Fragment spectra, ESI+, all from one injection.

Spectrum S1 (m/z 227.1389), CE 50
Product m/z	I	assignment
86.096	1000	C5H12N+ (loss of C6H7NO3)
70.065	42	C4H8N+ (loss of C7H11NO3)
69.070	104	C5H9+ (loss of C6H10N2O3)
Assignment: Ion C11H19N2O3+, likely [M+H]+ of C11H18N2O3; structure open. The spectrum may be mixed. RT 2.1 min.

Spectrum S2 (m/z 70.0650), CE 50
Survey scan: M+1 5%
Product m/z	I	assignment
70.065	1000	C4H8N+ precursor
68.049	10
43.054	13	C3H7+ (loss of HCN)
41.038	6	C3H5+ (loss of CH3N)
Assignment: The ion is C4H8N+. RT 2.1 min.

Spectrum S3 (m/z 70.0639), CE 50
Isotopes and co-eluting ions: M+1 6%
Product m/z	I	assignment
70.065	1000	C4H8N+ precursor
68.049	9
43.054	10	C3H7+ (loss of HCN)
41.038	7	C3H5+ (loss of CH3N)
Assignment: Tentative composition C4H8N+. RT 2.1 min.

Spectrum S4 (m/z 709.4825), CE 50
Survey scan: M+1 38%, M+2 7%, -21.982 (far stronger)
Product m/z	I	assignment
366.236	1000	C17H33N3NaO4+
267.168	170	C12H24N2NaO3+
253.152	68	C11H22N2NaO3+
154.084	46	C6H13NNaO2+
140.068	63	C5H11NNaO2+
Assignment: Tentative composition C34H66N6NaO8+. RT 2.1 min.

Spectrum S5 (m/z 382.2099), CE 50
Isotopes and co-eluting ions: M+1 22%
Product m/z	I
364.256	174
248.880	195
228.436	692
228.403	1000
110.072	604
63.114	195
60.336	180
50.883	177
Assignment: The ion is C17H33KN3O4+. This ion alone may not settle the call. Much of the strong signal is not assigned to this ion. RT 2.1 min.

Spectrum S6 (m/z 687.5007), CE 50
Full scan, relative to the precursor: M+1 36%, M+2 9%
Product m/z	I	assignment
231.171	49	C11H23N2O3+
227.175	107	C12H23N2O2+
213.160	36
199.181	239	C11H23N2O+
185.165	75	C10H21N2O+
86.096	1000	C5H12N+
Assignment: Tentative composition C34H67N6O8+. RT 2.1 min.
Structure candidates for C17H33N3O4 [2M+H]+, most likely first: 0.10 Leu-Leu-Val, CC(C)CC(N)C(=O)NC(CC(C)C)C(=O)NC(C(=O)O)C(C)C; 0.03 Leu-Ile-Val, CCC(C)C(NC(=O)C(N)CC(C)C)C(=O)NC(C(=O)O)C(C)C; 0.03 Ile-Leu-Val, CCC(C)C(N)C(=O)NC(CC(C)C)C(=O)NC(C(=O)O)C(C)C; 0.84 not listed

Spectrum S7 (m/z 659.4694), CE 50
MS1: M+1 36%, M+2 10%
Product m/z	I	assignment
231.171	47	C11H23N2O3+
227.176	102	C12H23N2O2+
213.161	36
199.180	258	C11H23N2O+
199.145	89	C10H19N2O2+
185.165	85	C10H21N2O+
171.149	189	C9H19N2O+
86.096	1000	C5H12N+
72.081	662	C4H10N+
70.065	62	C4H8N+
Assignment: Tentative composition C32H63N6O8+. RT 2.1 min.
Structure candidates for C16H31N3O4 [2M+H]+, most likely first: 0.18 Val-Leu-Val, CC(C)CC(NC(=O)C(N)C(C)C)C(=O)NC(C(=O)O)C(C)C; 0.08 Val-Val-Ile, CCC(C)C(NC(=O)C(NC(=O)C(N)C(C)C)C(C)C)C(=O)O; 0.05 Val-Ile-Val, CCC(C)C(NC(=O)C(N)C(C)C)C(=O)NC(C(=O)O)C(C)C; 0.04 Val-Val-Leu, CC(C)CC(NC(=O)C(NC(=O)C(N)C(C)C)C(C)C)C(=O)O; 0.65 not listed

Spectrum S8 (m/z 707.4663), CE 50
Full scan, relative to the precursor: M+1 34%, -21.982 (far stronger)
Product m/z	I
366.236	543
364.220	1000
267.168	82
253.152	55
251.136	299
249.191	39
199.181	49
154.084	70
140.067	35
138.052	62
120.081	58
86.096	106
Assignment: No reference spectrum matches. Formula: undetermined. Small ions: 120.081 C8H10N+, 86.096 C5H12N+. RT 2.1 min.

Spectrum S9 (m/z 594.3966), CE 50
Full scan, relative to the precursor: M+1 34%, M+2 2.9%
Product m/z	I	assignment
513.849	91
402.242	94
251.150	1000	C12H19N4O2+
242.883	94
166.061	123	C7H8N3O2+
122.992	95	C2H3O6+
110.071	850	C5H8N3+
86.096	164	C5H12N+
70.065	276	C4H8N+
Assignment: Ion C29H52N7O6+, likely [M+H]+ of C29H51N7O6; structure open. RT 2.1 min.

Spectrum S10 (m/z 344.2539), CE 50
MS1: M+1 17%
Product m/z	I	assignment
199.181	91	C11H23N2O+ (loss of C6H11NO3)
185.165	59	C10H21N2O+ (loss of C7H13NO3)
86.096	1000	C5H12N+
72.081	126	C4H10N+
69.070	63	C5H9+
Assignment: [M+H]+ of C17H33N3O4; a weak lead is Leu-Ile-Val, CCC(C)C(NC(=O)C(N)CC(C)C)C(=O)NC(C(=O)O)C(C)C or something close to it. RT 2.1 min.
Structure candidates for C17H33N3O4 [M+H]+, most likely first: 0.08 Ile-Ile-Val, CCC(C)C(N)C(=O)NC(C(=O)NC(C(=O)O)C(C)C)C(C)CC; 0.07 Leu-Ile-Val, CCC(C)C(NC(=O)C(N)CC(C)C)C(=O)NC(C(=O)O)C(C)C; 0.06 Ile-Leu-Val, CCC(C)C(N)C(=O)NC(CC(C)C)C(=O)NC(C(=O)O)C(C)C; 0.04 Leu-Leu-Val, CC(C)CC(N)C(=O)NC(CC(C)C)C(=O)NC(C(=O)O)C(C)C; 0.75 not listed

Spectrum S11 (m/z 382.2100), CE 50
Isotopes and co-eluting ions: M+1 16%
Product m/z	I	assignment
342.115	349
219.119	387
139.963	330
110.071	1000	C5H8N3+
97.126	331
70.065	908	C4H8N+
Assignment: [M+K]+ of C17H33N3O4; a weak lead is Leu-Ile-Val, CCC(C)C(NC(=O)C(N)CC(C)C)C(=O)NC(C(=O)O)C(C)C or something close to it. This ion alone may not settle the call. RT 2.0 min.

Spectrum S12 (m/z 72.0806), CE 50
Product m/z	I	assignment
72.081	991	C4H10N+ precursor
57.057	143
55.054	1000	C4H7+ (loss of NH3)
Assignment: The ion is C4H10N+. Possibly formed in the source. RT 2.1 min.

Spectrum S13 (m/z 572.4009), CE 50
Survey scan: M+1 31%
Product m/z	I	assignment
229.155	310	C11H21N2O3+
199.181	72	C11H23N2O+
116.071	53	C5H10NO2+
86.096	348	C5H12N+
72.081	37
70.065	1000	C4H8N+
Assignment: Tentative composition C28H54N5O7+. A better scan would help confirm this. RT 2.1 min.

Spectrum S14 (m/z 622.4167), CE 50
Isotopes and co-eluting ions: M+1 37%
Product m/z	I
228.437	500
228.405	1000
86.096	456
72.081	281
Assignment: Tentative composition C32H56N5O7+. A better scan would help confirm this. Much of the strong signal is not assigned to this ion. RT 2.1 min.

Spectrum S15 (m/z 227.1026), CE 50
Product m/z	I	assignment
181.097	32
86.096	1000	C5H12N+ (loss of C5H3NO4)
84.044	57	C4H6NO+ (loss of C6H9NO3)
70.065	249	C4H8N+ (loss of C6H7NO4)
69.070	102	C5H9+ (loss of C5H6N2O4)
Assignment: Ion C10H15N2O4+, likely [M+H]+ of C10H14N2O4; structure open. The spectrum may be mixed. RT 2.0 min.
Structure candidates for C10H14N2O4 [M+H]+, most likely first: 0.24 Cyclo(Pro-Glu), O=C(O)CCC1NC(=O)C2CCCN2C1=O; 0.03 Pelopurin B, O=C1N2CCCC2(O)C(=O)N2CCCC12O; 0.73 not listed

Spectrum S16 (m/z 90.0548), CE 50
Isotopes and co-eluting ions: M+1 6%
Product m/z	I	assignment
90.055	47	C3H8NO2+ precursor
44.049	1000	C2H6N+ (loss of CH2O2)
Assignment: [M+H]+ of C3H7NO2; best candidate, uncertain: Alanine, CC(N)C(=O)O. Class: Carboxylic acids and derivatives. RT 2.0 min.
Structure candidates for C3H7NO2 [M+H]+, most likely first: 0.51 Alanine, CC(N)C(=O)O; 0.13 Sarcosine, CNCC(=O)O; 0.36 not listed

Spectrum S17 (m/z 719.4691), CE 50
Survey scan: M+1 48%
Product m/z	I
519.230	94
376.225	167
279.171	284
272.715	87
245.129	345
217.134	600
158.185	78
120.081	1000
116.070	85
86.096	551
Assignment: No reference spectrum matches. Formula: undetermined. Small ions: 120.081 C8H10N+, 116.070 C5H10NO2+, 86.096 C5H12N+. RT 2.1 min.

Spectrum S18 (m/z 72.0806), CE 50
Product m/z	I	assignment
72.081	970	C4H10N+ precursor
57.057	142
55.054	1000	C4H7+ (loss of NH3)
55.018	39
Assignment: The ion is C4H10N+. Possibly formed in the source. RT 2.2 min.

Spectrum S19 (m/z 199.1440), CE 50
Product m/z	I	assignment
86.096	1000	C5H12N+ (loss of C5H7NO2)
72.081	156	C4H10N+ (loss of C6H9NO2)
70.065	32
69.070	142	C5H9+ (loss of C5H10N2O2)
Assignment: Ion C10H19N2O2+, likely [M+H]+ of C10H18N2O2; structure open. Class: Carboxylic acids and derivatives. The spectrum may be mixed. RT 2.0 min.
Structure candidates for C10H18N2O2 [M+H]+, most likely first: 0.06 6-butan-2-yl-3,3-dimethylpiperazine-2,5-dione, CCC(C)C1NC(=O)C(C)(C)NC1=O; 0.06 CCC(C)C(N)C(=O)N1CCCC1=O (in silico); 0.05 3,3,6-triethylpiperazine-2,5-dione, CCC1NC(=O)C(CC)(CC)NC1=O; 0.05 3-butan-2-yl-6-ethylpiperazine-2,5-dione, CCC1NC(=O)C(C(C)CC)NC1=O (in silico); 0.04 3,3-diethyl-6,6-dimethylpiperazine-2,5-dione, CCC1(CC)NC(=O)C(C)(C)NC1=O; 0.74 not listed

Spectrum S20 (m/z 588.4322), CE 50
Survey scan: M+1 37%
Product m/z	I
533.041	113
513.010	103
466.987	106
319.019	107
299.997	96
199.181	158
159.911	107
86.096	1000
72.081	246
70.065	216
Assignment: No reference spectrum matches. Formula: undetermined. Small ions: 86.096 C5H12N+, 72.081 C4H10N+, 70.065 C4H8N+. RT 2.1 min.

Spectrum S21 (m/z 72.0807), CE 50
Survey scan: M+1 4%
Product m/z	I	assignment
72.081	927	C4H10N+ precursor
57.057	115
55.054	1000	C4H7+ (loss of NH3)
Assignment: The ion is C4H10N+. Possibly formed in the source. RT 2.0 min.

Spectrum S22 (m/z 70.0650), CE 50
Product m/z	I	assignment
70.065	1000	C4H8N+ precursor
68.049	6
43.054	14	C3H7+ (loss of HCN)
41.038	5	C3H5+ (loss of CH3N)
Assignment: The ion is C4H8N+. RT 2.0 min.

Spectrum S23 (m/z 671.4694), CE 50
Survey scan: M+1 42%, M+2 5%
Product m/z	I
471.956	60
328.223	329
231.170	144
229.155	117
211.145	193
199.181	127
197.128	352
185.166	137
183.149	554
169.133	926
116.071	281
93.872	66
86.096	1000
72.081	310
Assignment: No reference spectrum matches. Tentative formulas, best first: C33H63N6O8+ (score 0.41, explains 77%). Small ions: 169.133 C9H17N2O+, 116.071 C5H10NO2+, 86.096 C5H12N+, 72.081 C4H10N+. RT 2.1 min.

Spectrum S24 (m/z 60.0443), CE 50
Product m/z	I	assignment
60.044	1000	C2H6NO+ precursor
43.018	508	C2H3O+ (loss of NH3)
42.034	37	C2H4N+ (loss of H2O)
Assignment: The ion is C2H6NO+. RT 2.2 min.

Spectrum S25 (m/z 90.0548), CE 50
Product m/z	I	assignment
90.055	57	C3H8NO2+ precursor
44.049	1000	C2H6N+ (loss of CH2O2)
Assignment: [M+H]+ of C3H7NO2; best candidate, uncertain: Alanine, CC(N)C(=O)O. Class: Carboxylic acids and derivatives. RT 2.1 min.
Structure candidates for C3H7NO2 [M+H]+, most likely first: 0.51 Alanine, CC(N)C(=O)O; 0.13 Sarcosine, CNCC(=O)O; 0.36 not listed

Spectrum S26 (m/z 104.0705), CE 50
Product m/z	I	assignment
104.071	84	C4H10NO2+ precursor
87.044	77	C4H7O2+ (loss of NH3)
76.093	33
61.011	792
58.065	104	C3H8N+ (loss of CH2O2)
57.033	52	C3H5O+ (loss of CH5NO)
56.049	1000	C3H6N+ (loss of CH4O2)
Assignment: Ion C4H10NO2+, likely [M+H]+ of C4H9NO2; structure open. RT 2.1 min.
Structure candidates for C4H9NO2 [M+H]+, most likely first: 0.11 (3-aminooxetan-3-yl)methanol, NC1(CO)COC1; 0.89 not listed

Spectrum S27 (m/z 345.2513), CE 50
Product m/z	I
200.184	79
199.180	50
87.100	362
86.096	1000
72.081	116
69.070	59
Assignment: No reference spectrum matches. Formula: undetermined. Small ions: 86.096 C5H12N+, 72.081 C4H10N+, 69.070 C5H9+. The spectrum may be mixed. RT 2.1 min.

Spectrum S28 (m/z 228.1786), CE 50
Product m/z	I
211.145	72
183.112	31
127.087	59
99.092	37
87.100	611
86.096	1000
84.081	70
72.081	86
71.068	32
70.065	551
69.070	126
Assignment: The ion is C12H23N2O2+. Class: Carboxylic acids and derivatives. What was isolated is the M+1 isotope of that ion. The spectrum may be mixed. RT 2.1 min.

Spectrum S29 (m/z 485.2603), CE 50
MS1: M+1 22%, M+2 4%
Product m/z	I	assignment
243.133	191	C11H19N2O4+
197.128	647	C10H17N2O2+
132.102	423	C6H14NO2+
129.066	87	C5H9N2O2+
86.096	1000	C5H12N+
84.044	819	C4H6NO+
Assignment: Tentative composition C22H37N4O8+. RT 2.0 min.

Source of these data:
Organism: Escherichia coli
Acquired on: Thermo Orbitrap Exploris 240
Strain: clinical isolate
Treatment: untreated growth control
Time: 0 h
Material: culture supernatant
Title: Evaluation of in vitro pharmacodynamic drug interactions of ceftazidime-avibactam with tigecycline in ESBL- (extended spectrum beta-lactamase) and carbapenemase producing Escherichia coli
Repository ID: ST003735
